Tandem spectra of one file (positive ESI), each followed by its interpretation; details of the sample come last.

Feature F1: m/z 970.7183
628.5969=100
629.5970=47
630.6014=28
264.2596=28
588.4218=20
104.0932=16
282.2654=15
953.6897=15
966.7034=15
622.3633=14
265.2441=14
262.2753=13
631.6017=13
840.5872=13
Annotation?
Likely the lipid Hex2Cer 42:3;O2 (C54H99NO13, [M+H]+). RT 8.7 min.

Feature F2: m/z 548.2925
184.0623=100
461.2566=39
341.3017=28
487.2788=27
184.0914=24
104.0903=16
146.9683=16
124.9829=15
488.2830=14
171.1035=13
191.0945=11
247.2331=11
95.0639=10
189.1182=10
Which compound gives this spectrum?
Tentatively the lipid LPS 18:0 (C24H48NO9P, [M+Na]+). A better scan would help confirm this. (p = 0.52). RT 7.4 min.
Assigned peaks: m/z 171.1035 C12H13N+• | m/z 191.0945 C11H13NO2+• | m/z 487.2788 C23H45NaO7P+ loss of CH3NO2

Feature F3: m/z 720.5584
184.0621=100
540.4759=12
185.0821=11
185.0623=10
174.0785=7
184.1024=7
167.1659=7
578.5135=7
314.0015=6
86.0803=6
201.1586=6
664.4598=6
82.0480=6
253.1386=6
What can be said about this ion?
Tentative composition C39H79NO8P+. A better scan would help confirm this. RT 8.8 min.

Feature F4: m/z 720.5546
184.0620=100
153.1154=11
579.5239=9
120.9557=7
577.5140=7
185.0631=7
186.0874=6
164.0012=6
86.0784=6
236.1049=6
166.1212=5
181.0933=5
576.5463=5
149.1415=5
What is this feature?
Tentative composition C39H79NO8P+. RT 9.4 min.

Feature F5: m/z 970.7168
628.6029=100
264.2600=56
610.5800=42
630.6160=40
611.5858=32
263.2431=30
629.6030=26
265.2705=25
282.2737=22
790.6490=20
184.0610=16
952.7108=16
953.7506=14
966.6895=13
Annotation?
Likely the lipid Hex2Cer 42:3;O2 (C54H99NO13, [M+H]+). (p = 0.75). RT 9.2 min.
Assigned peaks: m/z 610.5800 C38H76NO4+ | m/z 628.6029 C42H78NO2+ | m/z 630.6160 C42H80NO2+ | m/z 952.7108 C54H98NO12+ loss of H2O

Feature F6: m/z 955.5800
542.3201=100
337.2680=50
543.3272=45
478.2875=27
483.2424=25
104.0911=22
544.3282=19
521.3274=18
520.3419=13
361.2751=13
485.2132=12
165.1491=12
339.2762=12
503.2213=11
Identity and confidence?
Tentative composition C46H89N2O14P2+. This ion alone may not settle the call. (p = 0.71). RT 6.4 min.
Assigned peaks: m/z 337.2680 C16H37N2O5+ | m/z 339.2762 C16H40N2O3P+

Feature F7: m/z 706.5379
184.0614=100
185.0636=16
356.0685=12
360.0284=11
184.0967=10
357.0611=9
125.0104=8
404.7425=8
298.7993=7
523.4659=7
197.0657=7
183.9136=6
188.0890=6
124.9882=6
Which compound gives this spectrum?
Tentatively the lipid PC 30:0 (C38H76NO8P, [M+H]+). A better scan would help confirm this. (p = 0.64). RT 10.0 min.
Assigned peaks: m/z 184.0967 C9H14NO3+

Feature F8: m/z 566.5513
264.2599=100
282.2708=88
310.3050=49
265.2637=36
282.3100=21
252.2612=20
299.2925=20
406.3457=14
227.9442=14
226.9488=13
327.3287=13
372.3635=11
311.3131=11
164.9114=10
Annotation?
Tentative composition C36H72NO3+. Some main peaks are unassigned, so the spectrum may be mixed. RT 10.9 min.

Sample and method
Source: Homo sapiens
Acquired on: maXis
Preparation in this study: Sputum thawed, extracted with ethyl acetate/methanol or ethanol, diluted in methanol with ampicillin standard; UPLC Kinetex C18 column, 0.1% formic acid water/acetonitrile gradient, Bruker maXis impact qTOF.
Method: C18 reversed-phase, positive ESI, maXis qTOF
Material: sputum
Project: Cross Sectional CF Sputum Samples
